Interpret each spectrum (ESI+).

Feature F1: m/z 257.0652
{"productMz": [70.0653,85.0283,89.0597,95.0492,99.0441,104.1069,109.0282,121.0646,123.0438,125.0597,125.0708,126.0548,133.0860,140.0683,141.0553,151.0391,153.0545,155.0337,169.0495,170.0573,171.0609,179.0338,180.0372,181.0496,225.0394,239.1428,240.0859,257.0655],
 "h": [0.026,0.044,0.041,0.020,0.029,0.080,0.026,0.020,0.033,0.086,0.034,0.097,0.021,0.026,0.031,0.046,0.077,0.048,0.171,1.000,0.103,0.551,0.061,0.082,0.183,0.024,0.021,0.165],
 "assignment": ["","C4H5O2+ loss of C7H8O5","C4H9O2+ loss of C7H4O5","","","","","","","C7H9O2+ loss of C4H4O5","","","","","","C8H7O3+ loss of C3H6O4","C8H9O3+ loss of C3H4O4","C7H7O4+ loss of C4H6O3","C8H9O4+ loss of C3H4O3","C8H10O4+•","","C9H7O4+ loss of C2H6O3","","C9H9O4+ loss of C2H4O3","C10H9O6+ loss of CH4O","","","C11H13O7+ (precursor)"]}
Interpretation: Ion C11H13O7+, likely [M+H]+ of C11H12O7; structure open. Confidence 0.74. RT 24 s.

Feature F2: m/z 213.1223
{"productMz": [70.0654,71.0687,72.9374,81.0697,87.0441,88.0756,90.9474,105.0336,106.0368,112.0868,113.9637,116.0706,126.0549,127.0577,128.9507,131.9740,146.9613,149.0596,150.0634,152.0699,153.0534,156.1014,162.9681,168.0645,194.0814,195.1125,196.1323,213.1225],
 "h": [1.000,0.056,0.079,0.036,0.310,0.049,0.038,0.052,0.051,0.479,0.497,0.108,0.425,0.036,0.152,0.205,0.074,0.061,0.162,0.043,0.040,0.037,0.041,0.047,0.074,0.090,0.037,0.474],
 "assignment": ["C4H8N+ loss of C6H9NO3","","","","C4H7O2+ loss of C6H10N2O","C4H10NO+ loss of C6H7NO2","","C7H5O+ loss of C3H12N2O2","","","","C5H10NO2+ loss of C5H7NO","C6H8NO2+ loss of C4H9NO","","","","","C9H9O2+ loss of CH8N2O","","","","","","C8H10NO3+ loss of C2H7N","","C10H15N2O2+ loss of H2O","","C10H17N2O3+ (precursor)"]}
Interpretation: [M+H]+ of C10H16N2O3; a weak lead is Pro-Pro, O=C(O)C1CCCN1C(=O)C1CCCN1 or something close to it. Class: Carboxylic acids and derivatives. Confidence 0.61. RT 25 s.
Chance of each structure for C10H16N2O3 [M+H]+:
- Pro-Pro, O=C(O)C1CCCN1C(=O)C1CCCN1, p=0.61
- other, p=0.39

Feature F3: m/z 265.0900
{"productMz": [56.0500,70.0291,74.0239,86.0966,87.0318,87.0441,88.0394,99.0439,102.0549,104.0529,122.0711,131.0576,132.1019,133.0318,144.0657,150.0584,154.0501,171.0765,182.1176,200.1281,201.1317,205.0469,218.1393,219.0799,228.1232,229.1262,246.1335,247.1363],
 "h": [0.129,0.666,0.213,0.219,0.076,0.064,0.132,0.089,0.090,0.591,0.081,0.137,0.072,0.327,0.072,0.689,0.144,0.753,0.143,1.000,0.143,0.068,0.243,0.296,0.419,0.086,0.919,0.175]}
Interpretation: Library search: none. No confident formula. Low-mass fragments fit 144.0657 C6H10NO3+, 102.0549 C4H8NO2+, 88.0394 C3H6NO2+, 87.0441 C4H7O2+, 86.0966 C5H12N+, 74.0239 C2H4NO2+, 70.0291 C3H4NO+, 56.0500 C3H6N+. Often a marker: 86.0966 (leucine or isoleucine immonium); isomers are possible. RT 27 s.

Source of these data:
Sample origin: Homo sapiens
Mass spectrometer: Q Exactive
This injection: method: C18 reverse phase, positive ESI, Q Exactive; time: day 7; extract: ethanol-water (9:1); material: oral cavity swab
